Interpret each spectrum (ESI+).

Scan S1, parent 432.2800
415.2549,8% C18H39O10+
342.3639,4%
273.0620,4%
177.1117,15% C8H17O4+ from *CCOCCOCCOCCO
166.0942,5%
165.0915,6% C10H13O2+
160.0363,4%
158.9638,5%
140.8862,4%
133.0858,67% C6H13O3+ from *CCOCCOCCO
90.9767,20%
90.0634,5%
89.0598,100% C4H9O2+ from *CCOCCO
73.0650,4%
Result: [M+NH4]+ of C18H38O10, probably Nonaethylene glycol, OCCOCCOCCOCCOCCOCCOCCOCCOCCO. Class: Organooxygen compounds. Retention 7.7 min.
Possible structures for C18H38O10 [M+NH4]+ (probability): 0.84 Nonaethylene glycol, OCCOCCOCCOCCOCCOCCOCCOCCOCCO; 0.16 none of these

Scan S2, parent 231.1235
231.1236,100% precursor
190.0973,26% C10H12N3O+
189.1137,21% C10H13N4+
184.8894,3%
162.9977,37%
150.0661,8% C7H8N3O+
149.0710,32% C8H9N2O+
148.9934,3%
148.0867,20% C8H10N3+
107.0602,10% C6H7N2+
104.0081,8%
90.9766,21%
87.9770,5%
83.0606,5% C4H7N2+
Result: The ion is C12H15N4O+. A better scan would help confirm this. Retention 7.9 min.

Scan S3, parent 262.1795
262.1796,100% precursor
245.1540,2% C16H21O2+
189.0909,7% C12H13O2+
182.0285,1%
149.0596,2% C9H9O2+
138.8514,1%
59.0608,17%
58.0655,22% C3H8N+
57.0704,6% C4H9+
Result: The ion is C16H24NO2+. A better scan would help confirm this. Retention 7.8 min.

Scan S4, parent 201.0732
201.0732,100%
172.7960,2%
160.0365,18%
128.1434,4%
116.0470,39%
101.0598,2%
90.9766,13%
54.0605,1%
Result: Small ions: 101.0598 C5H9O2+. Retention 8.0 min.

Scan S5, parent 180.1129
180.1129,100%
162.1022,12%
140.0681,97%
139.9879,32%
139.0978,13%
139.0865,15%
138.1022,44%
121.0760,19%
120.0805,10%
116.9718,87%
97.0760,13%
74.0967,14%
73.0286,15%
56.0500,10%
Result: Likely formula C9H13N3O ([M+H]+, ion C9H14N3O+). Retention 7.9 min.

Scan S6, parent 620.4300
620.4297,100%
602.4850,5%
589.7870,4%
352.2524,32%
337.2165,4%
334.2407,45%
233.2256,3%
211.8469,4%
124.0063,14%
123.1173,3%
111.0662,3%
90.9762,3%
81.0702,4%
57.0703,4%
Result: Small ions: 123.1173 C9H15+, 111.0662 C4H7N4+, 81.0702 C6H9+, 57.0703 C4H9+. Retention 7.7 min.

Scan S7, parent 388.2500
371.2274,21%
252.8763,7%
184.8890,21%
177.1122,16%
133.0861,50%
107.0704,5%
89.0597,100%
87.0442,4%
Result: Formula candidates: C20H38NO4S+ (score 0.65, explains 68%). Under C20H38NO4S+: peaks explained: 107.0704 C4H11O3+, 87.0442 C4H7O2+. Retention 7.9 min.

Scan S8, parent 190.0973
190.0961,100% precursor
172.0873,12% C10H10N3+
149.1065,7%
148.9928,7%
148.0870,13% C8H10N3+
125.0709,37% C6H9N2O+
121.9652,7%
108.9037,7%
107.0603,37% C6H7N2+
104.0082,50%
87.9770,31%
84.0445,13% C4H6NO+
73.0285,11%
66.0339,10% C4H4N+
Result: Best ion formula, uncertain: C10H12N3O+. Retention 7.6 min.
Possible structures for C10H11N3O [M+H]+ (probability): 0.11 Cc1cc(C)n2c(=O)cc(C)nc2n1 (in silico); 0.89 none of these

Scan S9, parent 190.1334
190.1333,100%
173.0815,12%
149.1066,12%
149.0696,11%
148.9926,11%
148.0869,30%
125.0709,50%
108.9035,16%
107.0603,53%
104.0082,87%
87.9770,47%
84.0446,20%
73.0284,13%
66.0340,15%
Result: Best ion formula, uncertain: C11H16N3+. This spectrum alone may not be enough to confirm it. Retention 7.9 min.

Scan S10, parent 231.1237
231.1234,100% precursor
190.0973,19% C10H12N3O+
189.1138,25% C10H13N4+
184.8891,3%
162.9975,37%
150.0658,9% C7H8N3O+
149.0712,33% C8H9N2O+
148.0864,19% C8H10N3+
107.0602,10% C6H7N2+
104.0077,8%
90.9767,22%
87.9770,4%
83.0604,3% C4H7N2+
82.0652,3% C5H8N+
Result: The ion is C12H15N4O+. A better scan would help confirm this. Retention 7.5 min.

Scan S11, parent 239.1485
239.1525,10%
223.1177,4% C9H19O6+
195.1227,23% C8H19O5+
177.1125,3%
175.2076,3%
151.0965,3%
138.0551,3%
133.0860,39% C6H13O3+ from *CCOCCOCCO
129.9186,2%
107.0703,3%
89.0597,100% C4H9O2+ from *CCOCCO
87.0444,5% C4H7O2+
73.0286,37% C3H5O2+
Result: [M+H]+ of C10H22O6, probably pentaethylene glycol, OCCOCCOCCOCCOCCO. Class: Organooxygen compounds. Retention 7.6 min.
Possible structures for C10H22O6 [M+H]+ (probability): 0.88 pentaethylene glycol, OCCOCCOCCOCCOCCO; 0.12 none of these

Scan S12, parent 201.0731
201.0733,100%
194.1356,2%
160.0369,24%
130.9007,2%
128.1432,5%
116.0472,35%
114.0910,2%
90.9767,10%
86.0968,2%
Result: Best ion formula, uncertain: C7H14NaO5+. A better scan would help confirm this. Retention 7.6 min.

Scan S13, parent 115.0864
115.0867,10% precursor
74.0967,3%
74.0603,12% C3H8NO+
73.0763,100% C3H9N2+
72.0810,3%
70.0654,49% C4H8N+
60.0448,4% C2H6NO+
59.0608,32% C2H7N2+
58.0656,9% C3H8N+
57.0340,2%
56.0499,35% C3H6N+
Result: Likely formula C5H10N2O ([M+H]+, ion C5H11N2O+). Retention 7.6 min.
Possible structures for C5H10N2O [M+H]+ (probability): 0.10 N-(1-aminopropylidene)acetamide, CCC(N)=NC(C)=O; 0.05 N-ethanimidoyl-N-methylacetamide, CC(=N)N(C)C(C)=O; 0.85 none of these

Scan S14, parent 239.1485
239.1520,5%
223.1173,3%
195.1228,29% C8H19O5+
180.0378,2%
177.1109,3%
159.8356,2%
133.0856,45% C6H13O3+ from *CCOCCOCCO
121.0999,2%
107.0702,3%
89.0596,100% C4H9O2+ from *CCOCCO
87.0439,4% C4H7O2+
73.0286,49% C3H5O2+
62.9818,2%
Result: [M+H]+ of C10H22O6, probably pentaethylene glycol, OCCOCCOCCOCCOCCO. Class: Organooxygen compounds. Retention 7.8 min.
Possible structures for C10H22O6 [M+H]+ (probability): 0.88 pentaethylene glycol, OCCOCCOCCOCCOCCO; 0.12 none of these

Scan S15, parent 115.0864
115.0866,11% precursor
74.0966,2%
74.0602,12% C3H8NO+
73.0762,100% C3H9N2+
72.0810,4%
70.0654,42% C4H8N+
60.0447,4% C2H6NO+
59.0608,30% C2H7N2+
58.0655,7% C3H8N+
57.0339,3%
56.0499,31% C3H6N+
Result: Likely formula C5H10N2O ([M+H]+, ion C5H11N2O+). Retention 7.8 min.
Possible structures for C5H10N2O [M+H]+ (probability): 0.10 N-(1-aminopropylidene)acetamide, CCC(N)=NC(C)=O; 0.05 N-ethanimidoyl-N-methylacetamide, CC(=N)N(C)C(C)=O; 0.85 none of these

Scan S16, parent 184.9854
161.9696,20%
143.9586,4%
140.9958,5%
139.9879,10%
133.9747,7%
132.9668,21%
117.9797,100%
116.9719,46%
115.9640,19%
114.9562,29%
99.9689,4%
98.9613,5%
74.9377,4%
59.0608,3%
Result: Reads as inorganic or metal-containing ion. Retention 7.6 min.

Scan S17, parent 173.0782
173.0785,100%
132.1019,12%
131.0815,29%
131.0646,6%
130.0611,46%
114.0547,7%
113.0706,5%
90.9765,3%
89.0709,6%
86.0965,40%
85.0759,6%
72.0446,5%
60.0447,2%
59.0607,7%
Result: Small ions: 131.0815 C5H11N2O2+, 114.0547 C5H8NO2+, 113.0706 C5H9N2O+. Retention 7.8 min.

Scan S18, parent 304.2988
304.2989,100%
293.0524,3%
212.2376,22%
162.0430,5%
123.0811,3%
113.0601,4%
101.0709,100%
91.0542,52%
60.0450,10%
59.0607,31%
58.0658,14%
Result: The ion is C21H38N+. Retention 7.7 min.

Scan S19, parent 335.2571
335.2576,100% precursor
303.2303,4% C20H31O2+
226.9516,15%
158.9636,7%
151.1116,67% C10H15O+
147.1176,5% C11H15+
137.0963,4% C9H13O+
95.0857,5% C7H11+
90.9767,33%
86.0885,4%
81.0699,7% C6H9+
78.9311,3%
74.9231,3%
69.0701,5% C5H9+
Result: Likely formula C21H34O3 ([M+H]+, ion C21H35O3+). Retention 7.6 min.
Possible structures for C21H34O3 [M+H]+ (probability): 0.16 CCCc1oc(C=CCCCCCCCCC(=O)OC)c(C)c1C (in silico); 0.03 COC(=O)CC(C)CCC1(C)C2=C(CCC1C)C(C)(C)C(=O)CC2; 0.81 none of these

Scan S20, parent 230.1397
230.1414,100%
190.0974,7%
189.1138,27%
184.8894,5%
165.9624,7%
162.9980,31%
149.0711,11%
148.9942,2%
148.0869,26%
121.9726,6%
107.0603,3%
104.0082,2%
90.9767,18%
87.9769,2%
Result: Best ion formula, uncertain: C12H16N5+. A better scan would help confirm this. Retention 8.0 min.

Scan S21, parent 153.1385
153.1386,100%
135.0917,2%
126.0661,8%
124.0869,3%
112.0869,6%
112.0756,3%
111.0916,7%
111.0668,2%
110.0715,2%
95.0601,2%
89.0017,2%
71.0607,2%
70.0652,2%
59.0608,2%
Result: Best ion formula, uncertain: C9H17N2+. Retention 7.6 min.

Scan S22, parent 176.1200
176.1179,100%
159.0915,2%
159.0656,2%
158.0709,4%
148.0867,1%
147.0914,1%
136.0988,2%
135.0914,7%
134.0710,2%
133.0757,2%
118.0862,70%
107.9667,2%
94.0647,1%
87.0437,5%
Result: Likely formula C10H13N3 ([M+H]+, ion C10H14N3+). Retention 7.6 min.

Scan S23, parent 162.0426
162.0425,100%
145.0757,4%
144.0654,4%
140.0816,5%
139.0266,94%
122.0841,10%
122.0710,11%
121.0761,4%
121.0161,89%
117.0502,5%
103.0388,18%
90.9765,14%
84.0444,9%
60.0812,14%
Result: Likely calcium adduct ion: CaC2H10N4O2+. Retention 7.6 min.

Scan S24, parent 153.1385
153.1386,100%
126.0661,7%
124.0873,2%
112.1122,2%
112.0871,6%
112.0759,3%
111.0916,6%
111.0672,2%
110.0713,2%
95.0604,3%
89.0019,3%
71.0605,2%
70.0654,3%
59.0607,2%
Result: Best ion formula, uncertain: C9H17N2+. Retention 7.5 min.

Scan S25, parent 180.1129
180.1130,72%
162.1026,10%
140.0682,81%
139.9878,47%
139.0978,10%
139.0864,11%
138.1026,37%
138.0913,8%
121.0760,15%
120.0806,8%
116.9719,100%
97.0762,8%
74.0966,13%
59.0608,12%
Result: Likely formula C9H13N3O ([M+H]+, ion C9H14N3O+). Much of the strong signal is not assigned to this ion. Retention 7.5 min.

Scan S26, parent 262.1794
262.1798,100% precursor
245.1534,2% C16H21O2+
189.0906,5% C12H13O2+
141.9930,1%
119.8995,1%
80.9524,1%
59.0608,12%
58.0655,24% C3H8N+
57.0703,6% C4H9+
Result: The ion is C16H24NO2+. A better scan would help confirm this. Retention 7.6 min.

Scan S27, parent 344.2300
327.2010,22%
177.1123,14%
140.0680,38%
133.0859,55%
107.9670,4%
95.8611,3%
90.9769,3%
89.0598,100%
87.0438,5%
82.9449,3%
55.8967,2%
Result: Small ions: 133.0859 C6H13O3+, 89.0598 C4H9O2+, 87.0438 C4H7O2+. Retention 7.7 min.

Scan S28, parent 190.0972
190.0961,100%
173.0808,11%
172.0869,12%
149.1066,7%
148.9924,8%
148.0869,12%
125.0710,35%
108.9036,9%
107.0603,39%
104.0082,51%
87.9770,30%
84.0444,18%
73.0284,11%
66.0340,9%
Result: Best ion formula, uncertain: C10H12N3O+. Retention 7.4 min.

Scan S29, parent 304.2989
304.2992,100% precursor
212.2376,21% C14H30N+
168.0032,2%
162.0426,6%
118.0255,2%
113.0596,2%
102.0741,2%
101.0710,68%
91.0542,47% C7H7+
75.0264,2%
64.9777,3%
60.0446,6%
59.0608,15%
58.0655,19% C3H8N+
Result: The ion is C21H38N+. Class: Benzene and substituted derivatives. Retention 7.9 min.

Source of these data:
Source given for the study: environmental samples
MS platform: Q Exactive
Preparation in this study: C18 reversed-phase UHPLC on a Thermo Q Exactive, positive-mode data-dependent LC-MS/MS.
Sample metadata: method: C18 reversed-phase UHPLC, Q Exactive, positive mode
Study: EMP 500 Metabolomics
